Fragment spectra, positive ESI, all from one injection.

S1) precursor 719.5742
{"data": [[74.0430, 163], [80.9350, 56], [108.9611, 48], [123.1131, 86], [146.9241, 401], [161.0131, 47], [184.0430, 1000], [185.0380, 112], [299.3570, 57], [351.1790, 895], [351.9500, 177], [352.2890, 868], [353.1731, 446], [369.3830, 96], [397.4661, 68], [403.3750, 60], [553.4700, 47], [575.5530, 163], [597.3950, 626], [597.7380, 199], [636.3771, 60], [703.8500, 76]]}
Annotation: Tentative composition C49H76NaO2+. This scan alone may not settle the call. Some main peaks are unassigned, so the spectrum may be mixed. Retention 2432 s.

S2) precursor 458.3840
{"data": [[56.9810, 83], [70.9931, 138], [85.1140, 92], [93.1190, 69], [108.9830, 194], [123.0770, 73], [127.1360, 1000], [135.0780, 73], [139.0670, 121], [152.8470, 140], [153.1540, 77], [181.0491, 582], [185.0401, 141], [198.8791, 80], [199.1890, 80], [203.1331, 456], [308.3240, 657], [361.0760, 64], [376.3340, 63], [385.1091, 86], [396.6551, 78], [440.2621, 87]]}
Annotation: Tentative composition C26H52NO5+. Retention 2432 s.

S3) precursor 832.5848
{"data": [[78.9540, 42], [84.9160, 41], [86.0670, 120], [90.9980, 53], [95.1200, 34], [109.1091, 41], [123.0731, 43], [147.0881, 100], [149.0470, 68], [184.0760, 1000, "C12H10NO+"], [221.1370, 36], [299.0901, 100, "C17H15O5+"], [355.0470, 122], [533.5090, 41], [535.3701, 59], [547.4840, 36], [559.6920, 45], [561.5110, 65], [575.5280, 99], [627.4840, 34], [649.5541, 704, "C44H73O3+"], [773.5230, 232]]}
Annotation: Probably PC 40:7, C48H82NO8P, as [M+H]+. Retention 2432 s.

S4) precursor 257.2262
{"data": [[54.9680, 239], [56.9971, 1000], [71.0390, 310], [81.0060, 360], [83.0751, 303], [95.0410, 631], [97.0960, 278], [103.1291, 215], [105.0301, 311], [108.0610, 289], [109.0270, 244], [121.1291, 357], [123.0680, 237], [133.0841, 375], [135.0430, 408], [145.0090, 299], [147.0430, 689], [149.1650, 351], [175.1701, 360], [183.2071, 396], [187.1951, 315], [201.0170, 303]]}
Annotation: Unassigned. Retention 2432 s.

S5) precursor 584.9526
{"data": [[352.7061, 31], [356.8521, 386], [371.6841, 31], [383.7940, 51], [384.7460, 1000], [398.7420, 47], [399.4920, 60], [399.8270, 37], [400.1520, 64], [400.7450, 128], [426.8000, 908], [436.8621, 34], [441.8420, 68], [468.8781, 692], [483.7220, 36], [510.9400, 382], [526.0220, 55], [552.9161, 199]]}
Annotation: Reads as inorganic or metal-containing ion. Retention 2432 s.

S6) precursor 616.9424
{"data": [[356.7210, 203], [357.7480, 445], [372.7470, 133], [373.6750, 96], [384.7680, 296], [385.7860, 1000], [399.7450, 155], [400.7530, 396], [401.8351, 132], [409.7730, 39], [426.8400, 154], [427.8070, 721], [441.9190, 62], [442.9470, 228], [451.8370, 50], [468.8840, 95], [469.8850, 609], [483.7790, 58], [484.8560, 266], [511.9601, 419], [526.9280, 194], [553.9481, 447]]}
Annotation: Reads as inorganic or metal-containing ion. Retention 2432 s.

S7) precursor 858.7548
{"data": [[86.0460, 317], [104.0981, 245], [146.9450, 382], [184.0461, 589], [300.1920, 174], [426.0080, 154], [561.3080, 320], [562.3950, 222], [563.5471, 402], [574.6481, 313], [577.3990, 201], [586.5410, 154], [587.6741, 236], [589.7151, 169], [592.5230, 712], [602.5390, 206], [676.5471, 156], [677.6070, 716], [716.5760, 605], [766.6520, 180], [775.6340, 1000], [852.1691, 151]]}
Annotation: Tentative composition C54H100NO6+. Some main peaks are unassigned, so the spectrum may be mixed. Retention 2432 s.

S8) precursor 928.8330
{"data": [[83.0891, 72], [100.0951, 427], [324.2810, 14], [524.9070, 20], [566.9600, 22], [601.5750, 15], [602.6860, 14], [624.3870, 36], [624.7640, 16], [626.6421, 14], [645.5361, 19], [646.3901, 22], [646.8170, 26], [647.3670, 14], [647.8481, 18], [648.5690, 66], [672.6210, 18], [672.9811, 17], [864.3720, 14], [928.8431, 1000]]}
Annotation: Tentative composition C59H110NO6+. Retention 2432 s.

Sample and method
Organism or sample type: Homo sapiens
Mass spectrometer: Orbitrap Eclipse
Method: MS/MS in quadrupole linear ion trap
Material: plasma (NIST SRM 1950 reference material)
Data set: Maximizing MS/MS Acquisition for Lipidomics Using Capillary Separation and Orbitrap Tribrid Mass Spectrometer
